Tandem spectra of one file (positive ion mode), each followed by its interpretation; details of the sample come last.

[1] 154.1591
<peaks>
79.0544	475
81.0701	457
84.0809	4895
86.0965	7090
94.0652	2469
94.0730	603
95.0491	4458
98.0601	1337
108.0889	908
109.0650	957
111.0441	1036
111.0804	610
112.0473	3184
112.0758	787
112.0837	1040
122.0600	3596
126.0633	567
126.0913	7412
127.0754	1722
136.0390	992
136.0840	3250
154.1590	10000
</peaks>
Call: The ion is C10H20N+. Elutes at 4.5 min.

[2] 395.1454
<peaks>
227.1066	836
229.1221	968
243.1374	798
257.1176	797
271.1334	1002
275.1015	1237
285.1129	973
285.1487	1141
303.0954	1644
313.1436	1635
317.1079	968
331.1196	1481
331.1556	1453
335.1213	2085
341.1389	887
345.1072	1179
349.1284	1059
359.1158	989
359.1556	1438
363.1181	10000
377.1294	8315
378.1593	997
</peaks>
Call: Neutral losses: CH4O to 363.1181. No confident formula. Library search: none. Elutes at 4.7 min.

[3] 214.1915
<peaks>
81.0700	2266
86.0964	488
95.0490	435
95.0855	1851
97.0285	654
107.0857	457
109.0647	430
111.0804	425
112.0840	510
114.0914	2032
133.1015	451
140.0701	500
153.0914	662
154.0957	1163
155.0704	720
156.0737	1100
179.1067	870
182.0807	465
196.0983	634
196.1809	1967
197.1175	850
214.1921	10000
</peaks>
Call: Ion formula probably C11H24N3O+. Elutes at 4.7 min.

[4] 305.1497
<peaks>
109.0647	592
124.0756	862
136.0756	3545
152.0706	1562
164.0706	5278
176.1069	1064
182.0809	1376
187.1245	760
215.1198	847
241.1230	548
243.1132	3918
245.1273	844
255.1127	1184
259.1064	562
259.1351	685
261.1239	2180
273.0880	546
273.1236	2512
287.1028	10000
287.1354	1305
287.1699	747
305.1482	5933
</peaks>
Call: The ion is C16H21N2O4+. Elutes at 4.8 min.
Peak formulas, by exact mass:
- 305.1482 C16H21N2O4+ (precursor)
- 273.1236 C15H17N2O3+ (CH4O lost)
- 261.1239 C14H17N2O3+ (C2H4O lost)
- 255.1127 C15H15N2O2+ (CH6O2 lost)
- 243.1132 C14H15N2O2+ (C2H6O2 lost)
- 182.0809 C9H12NO3+
- 176.1069 C11H14NO+
- 164.0706 C9H10NO2+
- 152.0706 C8H10NO2+
- 136.0756 C8H10NO+
- 124.0756 C7H10NO+
- 109.0647 C7H9O+

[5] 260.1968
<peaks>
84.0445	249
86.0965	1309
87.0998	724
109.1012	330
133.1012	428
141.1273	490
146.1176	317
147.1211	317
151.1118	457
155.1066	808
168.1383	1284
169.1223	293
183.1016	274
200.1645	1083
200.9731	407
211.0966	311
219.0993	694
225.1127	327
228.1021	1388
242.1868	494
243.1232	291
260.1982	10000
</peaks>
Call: Neutral losses: H2O to 242.1868. Fragments with one fitting formula: 169.1223 C10H17O2+, 168.1383 C10H18NO+, 155.1066 C9H15O2+, 151.1118 C10H15O+, 146.1176 C7H16NO2+, 141.1273 C9H17O+, 109.1012 C8H13+, 86.0965 C5H12N+, 84.0445 C4H6NO+. No confident formula. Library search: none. Elutes at 4.9 min.

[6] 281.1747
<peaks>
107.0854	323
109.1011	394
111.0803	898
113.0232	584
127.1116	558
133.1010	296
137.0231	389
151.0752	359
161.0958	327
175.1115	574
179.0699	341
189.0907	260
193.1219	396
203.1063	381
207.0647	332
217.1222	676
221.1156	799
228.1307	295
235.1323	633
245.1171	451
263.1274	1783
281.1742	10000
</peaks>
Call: Ion formula probably C16H25O4+. Elutes at 5.0 min.
Peak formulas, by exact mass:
- 281.1742 C16H25O4+ (precursor)
- 235.1323 C14H19O3+ (C2H6O lost)
- 217.1222 C14H17O2+ (C2H8O2 lost)
- 203.1063 C13H15O2+ (C3H10O2 lost)
- 193.1219 C12H17O2+ (C4H8O2 lost)
- 179.0699 C10H11O3+
- 175.1115 C12H15O+
- 161.0958 C11H13O+
- 151.0752 C9H11O2+
- 137.0231 C7H5O3+
- 133.1010 C10H13+
- 127.1116 C8H15O+
- 113.0232 C5H5O3+
- 111.0803 C7H11O+
- 109.1011 C8H13+
- 107.0854 C8H11+

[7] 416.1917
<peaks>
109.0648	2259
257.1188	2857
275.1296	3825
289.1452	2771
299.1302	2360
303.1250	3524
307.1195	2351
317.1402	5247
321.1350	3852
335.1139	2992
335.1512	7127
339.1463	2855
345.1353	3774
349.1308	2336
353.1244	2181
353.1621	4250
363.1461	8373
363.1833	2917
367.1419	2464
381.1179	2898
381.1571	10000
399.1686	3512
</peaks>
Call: Ion formula probably C19H30NO9+. Another ion of the same compound would help confirm this. Elutes at 5.1 min.

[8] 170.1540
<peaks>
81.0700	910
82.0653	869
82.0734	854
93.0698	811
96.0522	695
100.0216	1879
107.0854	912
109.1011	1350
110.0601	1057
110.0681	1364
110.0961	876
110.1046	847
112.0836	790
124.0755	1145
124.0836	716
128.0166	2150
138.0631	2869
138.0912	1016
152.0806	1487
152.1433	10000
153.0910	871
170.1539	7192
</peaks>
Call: The ion is C10H20NO+. Elutes at 5.3 min.

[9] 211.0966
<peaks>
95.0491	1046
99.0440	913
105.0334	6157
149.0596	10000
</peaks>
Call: [M+H]+ of C11H14O4; best candidate, uncertain: 2-(2-Hydroxyethoxy)ethyl benzoate, O=C(OCCOCCO)c1ccccc1. Class: Benzene and substituted derivatives. Elutes at 5.8 min.
Structure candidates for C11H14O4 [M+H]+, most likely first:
- 2-(2-Hydroxyethoxy)ethyl benzoate, O=C(OCCOCCO)c1ccccc1 (0.55)
- not listed (0.45)
Peak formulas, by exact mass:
- 149.0596 C9H9O2+ (C2H6O2 lost)
- 105.0334 C7H5O+
- 99.0440 C5H7O2+
- 95.0491 C6H7O+

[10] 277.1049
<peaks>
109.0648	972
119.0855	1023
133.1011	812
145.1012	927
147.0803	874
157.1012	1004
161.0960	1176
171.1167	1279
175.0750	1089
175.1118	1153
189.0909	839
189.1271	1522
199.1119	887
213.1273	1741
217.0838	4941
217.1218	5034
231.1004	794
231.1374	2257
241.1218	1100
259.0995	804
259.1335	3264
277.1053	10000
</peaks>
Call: Neutral losses: CH2O2 to 231.1004, C2H4O2 to 217.0838. Fragments with one fitting formula: 171.1167 C13H15+, 145.1012 C11H13+, 133.1011 C10H13+, 119.0855 C9H11+, 109.0648 C7H9O+. No confident formula. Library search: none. Elutes at 5.8 min.

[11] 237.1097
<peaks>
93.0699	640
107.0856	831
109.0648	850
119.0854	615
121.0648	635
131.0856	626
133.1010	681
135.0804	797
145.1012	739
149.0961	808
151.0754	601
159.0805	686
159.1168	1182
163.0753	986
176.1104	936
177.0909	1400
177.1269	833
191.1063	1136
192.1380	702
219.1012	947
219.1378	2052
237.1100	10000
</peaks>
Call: Ion formula probably C11H18NaO4+. Elutes at 5.9 min.
Peak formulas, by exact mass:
- 237.1100 C11H18NaO4+ (precursor)
- 177.0909 C11H13O2+ (H5NaO2 lost)
- 163.0753 C10H11O2+ (CH7NaO2 lost)
- 159.0805 C11H11O+ (H7NaO3 lost)
- 151.0754 C9H11O2+ (C2H7NaO2 lost)
- 149.0961 C10H13O+ (CH5NaO3 lost)
- 145.1012 C11H13+ (H5NaO4 lost)
- 135.0804 C9H11O+
- 133.1010 C10H13+
- 131.0856 C10H11+
- 121.0648 C8H9O+
- 119.0854 C9H11+
- 109.0648 C7H9O+
- 107.0856 C8H11+
- 93.0699 C7H9+

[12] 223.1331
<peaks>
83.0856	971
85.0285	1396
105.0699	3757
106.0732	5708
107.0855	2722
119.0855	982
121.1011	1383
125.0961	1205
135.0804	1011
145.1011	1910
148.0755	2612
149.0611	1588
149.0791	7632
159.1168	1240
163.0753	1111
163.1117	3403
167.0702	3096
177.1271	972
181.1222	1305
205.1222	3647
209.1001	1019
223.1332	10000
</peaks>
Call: C13H19O3+; most likely C13H18O3 as [M+H]+. No structure assigned. Elutes at 6.0 min.
Peak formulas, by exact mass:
- 223.1332 C13H19O3+ (precursor)
- 205.1222 C13H17O2+ (H2O lost)
- 181.1222 C11H17O2+ (C2H2O lost)
- 177.1271 C12H17O+ (CH2O2 lost)
- 167.0702 C9H11O3+ (C4H8 lost)
- 163.1117 C11H15O+ (C2H4O2 lost)
- 163.0753 C10H11O2+ (C3H8O lost)
- 159.1168 C12H15+ (CH2O2 + H2O lost)
- 145.1011 C11H13+ (C2H6O3 lost)
- 135.0804 C9H11O+ (C4H8O2 lost)
- 125.0961 C8H13O+ (C5H6O2 lost)
- 121.1011 C9H13+
- 119.0855 C9H11+
- 107.0855 C8H11+
- 105.0699 C8H9+
- 85.0285 C4H5O2+
- 83.0856 C6H11+

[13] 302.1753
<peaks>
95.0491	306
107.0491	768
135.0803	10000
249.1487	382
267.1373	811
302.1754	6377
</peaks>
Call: [M+NH4]+ of C18H20O3; a weak lead is 4-[2-[4-(oxiran-2-ylmethoxy)phenyl]propan-2-yl]phenol, CC(C)(c1ccc(O)cc1)c1ccc(OCC2CO2)cc1 or something close to it. Elutes at 6.0 min.
Structure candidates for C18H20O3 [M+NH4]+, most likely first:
- 4-[2-[4-(oxiran-2-ylmethoxy)phenyl]propan-2-yl]phenol, CC(C)(c1ccc(O)cc1)c1ccc(OCC2CO2)cc1 (0.27)
- not listed (0.73)
Peak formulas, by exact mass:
- 302.1754 C18H24NO3+ (precursor)
- 267.1373 C18H19O2+ (H2O + NH3 lost)
- 135.0803 C9H11O+
- 107.0491 C7H7O+

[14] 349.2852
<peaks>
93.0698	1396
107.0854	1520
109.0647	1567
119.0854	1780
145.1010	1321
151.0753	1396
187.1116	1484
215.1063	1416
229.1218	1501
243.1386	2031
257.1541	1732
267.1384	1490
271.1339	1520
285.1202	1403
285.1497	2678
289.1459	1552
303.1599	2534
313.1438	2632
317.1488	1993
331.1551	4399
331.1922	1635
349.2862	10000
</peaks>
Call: Fragments with one fitting formula: 151.0753 C9H11O2+, 145.1010 C11H13+, 119.0854 C9H11+, 109.0647 C7H9O+, 107.0854 C8H11+, 93.0698 C7H9+. No confident formula. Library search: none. Elutes at 6.0 min.

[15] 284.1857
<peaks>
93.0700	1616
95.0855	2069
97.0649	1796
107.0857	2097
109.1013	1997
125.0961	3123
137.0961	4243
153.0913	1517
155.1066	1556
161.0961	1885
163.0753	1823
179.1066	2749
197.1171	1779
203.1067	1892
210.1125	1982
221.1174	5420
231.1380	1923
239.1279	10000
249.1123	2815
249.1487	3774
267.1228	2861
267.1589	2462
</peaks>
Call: C15H26NO4+; most likely C15H22O4 as [M+NH4]+. No structure assigned. A better scan would help confirm this. Elutes at 6.2 min.
Structure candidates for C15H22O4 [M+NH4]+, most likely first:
- CC1=COC2OC3(C)CCC4C(C)CCC1C24OO3 (0.10)
- not listed (0.90)
Peak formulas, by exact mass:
- 267.1589 C15H23O4+ (NH3 lost)
- 249.1487 C15H21O3+ (H2O + NH3 lost)
- 239.1279 C13H19O4+ (C2H7N lost)
- 231.1380 C15H19O2+ (2 H2O + NH3 lost)
- 221.1174 C13H17O3+ (C2H9NO lost)
- 210.1125 C11H16NO3+ (C4H10O lost)
- 203.1067 C13H15O2+ (C2H11NO2 lost)
- 197.1171 C11H17O3+ (C4H9NO lost)
- 179.1066 C11H15O2+
- 155.1066 C9H15O2+
- 153.0913 C9H13O2+
- 137.0961 C9H13O+
- 125.0961 C8H13O+
- 109.1013 C8H13+
- 107.0857 C8H11+
- 97.0649 C6H9O+
- 95.0855 C7H11+
- 93.0700 C7H9+

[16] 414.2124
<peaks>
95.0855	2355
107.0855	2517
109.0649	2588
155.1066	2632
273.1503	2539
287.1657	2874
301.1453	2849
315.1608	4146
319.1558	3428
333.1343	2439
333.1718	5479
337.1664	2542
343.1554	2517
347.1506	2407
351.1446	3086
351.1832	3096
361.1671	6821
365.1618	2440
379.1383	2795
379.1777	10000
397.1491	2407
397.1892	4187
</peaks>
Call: Ion formula probably C20H32NO8+. Another ion of the same compound would help confirm this. Elutes at 6.3 min.

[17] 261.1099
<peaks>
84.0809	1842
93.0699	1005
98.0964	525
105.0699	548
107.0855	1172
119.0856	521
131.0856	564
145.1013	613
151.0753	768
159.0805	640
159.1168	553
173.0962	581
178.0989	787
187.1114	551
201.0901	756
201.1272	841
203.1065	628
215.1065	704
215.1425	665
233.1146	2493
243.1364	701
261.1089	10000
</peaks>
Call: Neutral losses: CO to 233.1146. Fragments with one fitting formula: 159.1168 C12H15+, 145.1013 C11H13+, 131.0856 C10H11+, 119.0856 C9H11+, 107.0855 C8H11+, 105.0699 C8H9+, 98.0964 C6H12N+, 93.0699 C7H9+, 84.0809 C5H10N+. No confident formula. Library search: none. Elutes at 6.4 min.

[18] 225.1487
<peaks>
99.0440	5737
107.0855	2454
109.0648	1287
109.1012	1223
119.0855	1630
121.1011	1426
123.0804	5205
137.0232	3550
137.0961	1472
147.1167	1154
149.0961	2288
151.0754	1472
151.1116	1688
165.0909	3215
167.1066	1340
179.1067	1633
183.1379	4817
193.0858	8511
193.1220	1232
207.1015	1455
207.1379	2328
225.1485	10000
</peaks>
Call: C13H21O3+; most likely C13H20O3 as [M+H]+. No structure assigned. Elutes at 6.4 min.
Peak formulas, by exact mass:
- 225.1485 C13H21O3+ (precursor)
- 207.1379 C13H19O2+ (H2O lost)
- 193.1220 C12H17O2+ (CH4O lost)
- 183.1379 C11H19O2+ (C2H2O lost)
- 179.1067 C11H15O2+ (C2H6O lost)
- 167.1066 C10H15O2+ (C3H6O lost)
- 165.0909 C10H13O2+ (C3H8O lost)
- 151.1116 C10H15O+ (C3H6O2 lost)
- 151.0754 C9H11O2+ (C4H10O lost)
- 149.0961 C10H13O+ (C3H8O2 lost)
- 147.1167 C11H15+ (C2H6O3 lost)
- 137.0961 C9H13O+ (C4H8O2 lost)
- 123.0804 C8H11O+
- 121.1011 C9H13+
- 119.0855 C9H11+
- 109.1012 C8H13+
- 109.0648 C7H9O+
- 107.0855 C8H11+
- 99.0440 C5H7O2+

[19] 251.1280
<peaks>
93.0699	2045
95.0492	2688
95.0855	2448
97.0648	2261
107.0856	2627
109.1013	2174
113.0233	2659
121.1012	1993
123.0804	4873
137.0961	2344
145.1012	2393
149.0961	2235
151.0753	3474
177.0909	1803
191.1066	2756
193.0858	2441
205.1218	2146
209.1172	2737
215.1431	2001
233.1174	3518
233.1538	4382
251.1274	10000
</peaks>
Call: C14H19O4+; most likely C14H18O4 as [M+H]+. No structure assigned. A better scan would help confirm this. Elutes at 6.4 min.
Peak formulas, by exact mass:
- 251.1274 C14H19O4+ (precursor)
- 233.1174 C14H17O3+ (H2O lost)
- 209.1172 C12H17O3+ (C2H2O lost)
- 205.1218 C13H17O2+ (CH2O2 lost)
- 193.0858 C11H13O3+ (C3H6O lost)
- 191.1066 C12H15O2+ (C2H4O2 lost)
- 177.0909 C11H13O2+ (C3H6O2 lost)
- 151.0753 C9H11O2+
- 149.0961 C10H13O+
- 145.1012 C11H13+
- 137.0961 C9H13O+
- 123.0804 C8H11O+
- 121.1012 C9H13+
- 113.0233 C5H5O3+
- 109.1013 C8H13+
- 107.0856 C8H11+
- 97.0648 C6H9O+
- 95.0855 C7H11+
- 95.0492 C6H7O+
- 93.0699 C7H9+

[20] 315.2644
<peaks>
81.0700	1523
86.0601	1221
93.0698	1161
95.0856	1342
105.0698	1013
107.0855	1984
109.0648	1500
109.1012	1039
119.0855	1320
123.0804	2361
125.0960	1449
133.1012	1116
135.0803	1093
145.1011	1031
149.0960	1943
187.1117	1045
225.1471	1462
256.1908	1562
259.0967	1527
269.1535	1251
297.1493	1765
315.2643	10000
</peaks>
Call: Ion formula probably C17H35N2O3+. The call may need more than this one scan. Elutes at 6.5 min.
Structure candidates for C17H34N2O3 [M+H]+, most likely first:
- 2-[3-(decanoylamino)propyl-dimethylazaniumyl]acetate, CCCCCCCCCC(=O)NCCC[N+](C)(C)CC(=O)[O-] (0.30)
- not listed (0.70)
Peak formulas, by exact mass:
- 315.2643 C17H35N2O3+ (precursor)
- 256.1908 C14H26NO3+ (C3H9N lost)
- 149.0960 C10H13O+
- 145.1011 C11H13+
- 135.0803 C9H11O+
- 133.1012 C10H13+
- 125.0960 C8H13O+
- 123.0804 C8H11O+
- 119.0855 C9H11+
- 109.1012 C8H13+
- 109.0648 C7H9O+
- 107.0855 C8H11+
- 105.0698 C8H9+
- 95.0856 C7H11+
- 93.0698 C7H9+
- 86.0601 C4H8NO+
- 81.0700 C6H9+

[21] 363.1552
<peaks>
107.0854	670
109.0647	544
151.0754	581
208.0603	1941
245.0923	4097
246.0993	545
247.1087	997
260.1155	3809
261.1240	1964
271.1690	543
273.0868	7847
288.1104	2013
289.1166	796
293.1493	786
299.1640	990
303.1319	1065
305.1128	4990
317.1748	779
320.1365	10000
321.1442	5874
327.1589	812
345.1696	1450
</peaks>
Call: C18H23N2O6+; most likely C18H22N2O6 as [M+H]+. No structure assigned. Elutes at 6.7 min.
Peak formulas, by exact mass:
- 321.1442 C16H21N2O5+ (C2H2O lost)
- 320.1365 C16H20N2O5+•
- 305.1128 C15H17N2O5+ (C3H6O lost)
- 293.1493 C15H21N2O4+ (C3H2O2 lost)
- 288.1104 C15H16N2O4+•
- 273.0868 C14H13N2O4+ (C4H10O2 lost)
- 261.1240 C14H17N2O3+
- 260.1155 C14H16N2O3+•
- 245.0923 C13H13N2O3+
- 208.0603 C10H10NO4+
- 151.0754 C9H11O2+
- 109.0647 C7H9O+
- 107.0854 C8H11+

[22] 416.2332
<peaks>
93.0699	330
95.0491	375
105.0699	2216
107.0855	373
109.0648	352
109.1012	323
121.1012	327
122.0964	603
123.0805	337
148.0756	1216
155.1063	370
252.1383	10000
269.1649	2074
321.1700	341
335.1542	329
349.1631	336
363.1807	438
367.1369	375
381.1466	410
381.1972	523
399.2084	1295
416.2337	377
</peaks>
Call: Candidate ion formulas, none certain: C26H30N3O2+ (76% of fragment height). If right, neutral C26H29N3O2, [M+H]+. Assuming C26H30N3O2+: peaks explained: 381.1972 C26H25N2O+, 269.1649 C17H21N2O+, 252.1383 C17H18NO+, 148.0756 C9H10NO+, 122.0964 C8H12N+, 105.0699 C8H9+. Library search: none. Elutes at 6.8 min.

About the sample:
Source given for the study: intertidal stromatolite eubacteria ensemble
Instrument: Q Exactive
Material: pool water (dissolved organic matter)
Setting: marine water
Method: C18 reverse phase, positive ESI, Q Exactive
Site: S9
Data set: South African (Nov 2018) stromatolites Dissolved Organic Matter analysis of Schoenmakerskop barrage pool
